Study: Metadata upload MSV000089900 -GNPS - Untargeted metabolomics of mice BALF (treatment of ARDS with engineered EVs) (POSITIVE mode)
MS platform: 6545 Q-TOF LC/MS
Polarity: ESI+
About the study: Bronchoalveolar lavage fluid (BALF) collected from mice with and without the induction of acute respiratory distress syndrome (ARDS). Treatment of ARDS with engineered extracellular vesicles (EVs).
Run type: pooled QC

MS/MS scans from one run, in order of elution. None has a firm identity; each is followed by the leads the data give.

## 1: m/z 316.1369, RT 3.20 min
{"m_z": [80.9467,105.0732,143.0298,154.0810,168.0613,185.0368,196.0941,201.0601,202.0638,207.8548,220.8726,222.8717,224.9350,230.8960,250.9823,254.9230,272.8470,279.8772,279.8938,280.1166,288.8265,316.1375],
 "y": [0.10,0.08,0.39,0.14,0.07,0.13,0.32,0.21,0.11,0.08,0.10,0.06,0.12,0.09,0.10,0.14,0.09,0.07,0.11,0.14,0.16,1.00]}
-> Best ion formula, uncertain: C12H23NNaO7+. Another ion of the same compound would help confirm this.

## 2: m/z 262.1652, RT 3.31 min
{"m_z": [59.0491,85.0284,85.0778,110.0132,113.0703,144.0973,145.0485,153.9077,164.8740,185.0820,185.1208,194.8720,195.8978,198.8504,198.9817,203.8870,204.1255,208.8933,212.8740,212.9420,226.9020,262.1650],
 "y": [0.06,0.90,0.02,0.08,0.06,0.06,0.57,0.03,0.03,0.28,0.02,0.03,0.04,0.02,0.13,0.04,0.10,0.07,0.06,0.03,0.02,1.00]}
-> Ion formula C12H24NO5+; adduct and structure open. Class: Fatty Acyls. A better scan would help confirm this.
Peaks: 262.1650: C12H24NO5+ (precursor) | 145.0485: C6H9O4+ | 85.0284: C4H5O2+ | 59.0491: C3H7O+

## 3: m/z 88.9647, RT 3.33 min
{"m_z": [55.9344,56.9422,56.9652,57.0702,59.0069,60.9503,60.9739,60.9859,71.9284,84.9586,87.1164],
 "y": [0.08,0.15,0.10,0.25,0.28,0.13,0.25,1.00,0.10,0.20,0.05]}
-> Reads as inorganic or metal-containing ion.

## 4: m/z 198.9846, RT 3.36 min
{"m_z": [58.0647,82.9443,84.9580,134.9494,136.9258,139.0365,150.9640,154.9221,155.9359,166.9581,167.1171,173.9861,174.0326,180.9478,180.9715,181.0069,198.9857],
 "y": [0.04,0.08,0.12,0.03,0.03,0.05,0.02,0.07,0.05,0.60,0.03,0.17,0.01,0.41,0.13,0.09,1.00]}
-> Reads as inorganic or metal-containing ion.

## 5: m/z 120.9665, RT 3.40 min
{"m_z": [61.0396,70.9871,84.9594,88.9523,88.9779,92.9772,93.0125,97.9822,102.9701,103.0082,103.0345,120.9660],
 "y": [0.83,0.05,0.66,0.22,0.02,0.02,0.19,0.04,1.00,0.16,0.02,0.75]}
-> Reads as inorganic or metal-containing ion.

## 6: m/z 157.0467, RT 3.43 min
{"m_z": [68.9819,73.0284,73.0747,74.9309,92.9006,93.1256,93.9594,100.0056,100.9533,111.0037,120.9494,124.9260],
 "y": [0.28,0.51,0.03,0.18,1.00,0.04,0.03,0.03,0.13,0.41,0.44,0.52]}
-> Neutral losses: C2H6O to 111.0037.

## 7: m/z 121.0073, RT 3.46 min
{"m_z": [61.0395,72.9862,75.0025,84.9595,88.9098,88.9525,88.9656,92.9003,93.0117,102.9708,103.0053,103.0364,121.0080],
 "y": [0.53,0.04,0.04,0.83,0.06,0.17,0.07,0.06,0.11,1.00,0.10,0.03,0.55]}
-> Reads as inorganic or metal-containing ion.

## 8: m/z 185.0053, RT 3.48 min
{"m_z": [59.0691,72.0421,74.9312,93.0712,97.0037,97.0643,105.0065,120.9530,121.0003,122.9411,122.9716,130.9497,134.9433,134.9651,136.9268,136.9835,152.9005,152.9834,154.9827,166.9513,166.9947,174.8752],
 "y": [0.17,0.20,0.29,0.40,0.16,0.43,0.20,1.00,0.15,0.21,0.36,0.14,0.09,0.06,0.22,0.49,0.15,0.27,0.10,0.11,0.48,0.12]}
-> Reads as inorganic or metal-containing ion. A better scan would help confirm this.

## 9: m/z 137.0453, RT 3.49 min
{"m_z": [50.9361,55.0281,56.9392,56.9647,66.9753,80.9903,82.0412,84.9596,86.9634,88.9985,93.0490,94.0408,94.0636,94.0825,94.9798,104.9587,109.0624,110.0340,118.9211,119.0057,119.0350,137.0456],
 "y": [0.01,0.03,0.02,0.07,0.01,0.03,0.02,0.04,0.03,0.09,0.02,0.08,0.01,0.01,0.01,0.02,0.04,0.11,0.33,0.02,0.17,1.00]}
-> C5H5N4O+; most likely C5H4N4O as [M+H]+. No structure assigned.

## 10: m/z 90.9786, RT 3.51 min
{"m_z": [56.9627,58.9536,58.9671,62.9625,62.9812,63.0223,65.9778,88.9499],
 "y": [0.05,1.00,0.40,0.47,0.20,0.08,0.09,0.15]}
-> Reads as inorganic or metal-containing ion.

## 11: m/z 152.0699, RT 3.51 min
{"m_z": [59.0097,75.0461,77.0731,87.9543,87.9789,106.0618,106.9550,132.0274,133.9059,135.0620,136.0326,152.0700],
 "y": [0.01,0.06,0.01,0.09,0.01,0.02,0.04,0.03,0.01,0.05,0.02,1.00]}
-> Best ion formula, uncertain: C8H10NO2+.

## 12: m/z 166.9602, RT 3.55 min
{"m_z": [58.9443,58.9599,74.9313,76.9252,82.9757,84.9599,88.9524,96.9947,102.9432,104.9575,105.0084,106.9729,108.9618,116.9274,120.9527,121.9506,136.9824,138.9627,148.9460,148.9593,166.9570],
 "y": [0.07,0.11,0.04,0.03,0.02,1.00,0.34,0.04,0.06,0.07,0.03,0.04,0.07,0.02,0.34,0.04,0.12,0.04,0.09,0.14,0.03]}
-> Reads as inorganic or metal-containing ion.

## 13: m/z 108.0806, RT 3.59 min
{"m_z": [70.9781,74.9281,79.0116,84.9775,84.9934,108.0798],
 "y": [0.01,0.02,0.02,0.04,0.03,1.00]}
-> Best ion formula, uncertain: C7H10N+.

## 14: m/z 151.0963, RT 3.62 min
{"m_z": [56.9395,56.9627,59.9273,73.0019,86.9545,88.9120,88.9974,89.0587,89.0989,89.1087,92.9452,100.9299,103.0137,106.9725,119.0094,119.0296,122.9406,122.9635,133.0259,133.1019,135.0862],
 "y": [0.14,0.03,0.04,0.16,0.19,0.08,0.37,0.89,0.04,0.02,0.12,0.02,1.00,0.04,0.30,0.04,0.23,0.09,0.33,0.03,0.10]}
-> C6H15O4+; most likely C6H14O4 as [M+H]+. No structure assigned. Some main peaks are unassigned, so the spectrum may be mixed.

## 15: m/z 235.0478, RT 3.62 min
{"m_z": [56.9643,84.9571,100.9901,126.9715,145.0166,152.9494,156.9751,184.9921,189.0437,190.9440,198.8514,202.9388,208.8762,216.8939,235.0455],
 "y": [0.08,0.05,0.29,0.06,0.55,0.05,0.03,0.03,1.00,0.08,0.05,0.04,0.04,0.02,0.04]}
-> Reads as calcium adduct ion (CaC7H15O6+).
